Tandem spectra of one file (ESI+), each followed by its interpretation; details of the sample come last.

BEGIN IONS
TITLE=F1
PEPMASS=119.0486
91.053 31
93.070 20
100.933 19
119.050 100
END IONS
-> Ion formula C8H7O+; adduct and structure open. This scan alone may not settle the call. Retention time: 0.5 min.

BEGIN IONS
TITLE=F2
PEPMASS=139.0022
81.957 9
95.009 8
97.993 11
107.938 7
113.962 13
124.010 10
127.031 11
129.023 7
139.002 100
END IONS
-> Best ion formula, uncertain: C6H3O4+. Another ion of the same compound would help confirm this. Retention time: 0.9 min.

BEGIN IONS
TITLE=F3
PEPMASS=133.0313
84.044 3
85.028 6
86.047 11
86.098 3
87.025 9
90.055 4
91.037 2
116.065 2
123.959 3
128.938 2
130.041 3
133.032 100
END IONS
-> Mass differences fit CH2O2 to 87.025, CH4S to 85.028. By mass alone: 85.028 C4H5O2+. Retention time: 0.3 min.

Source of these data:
Source: Homo sapiens
Mass spectrometer: maXis 4G
Preparation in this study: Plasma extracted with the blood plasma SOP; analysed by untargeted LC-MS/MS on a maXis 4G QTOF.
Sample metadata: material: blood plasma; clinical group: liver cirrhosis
Dataset: Nobel twin study blood plasma
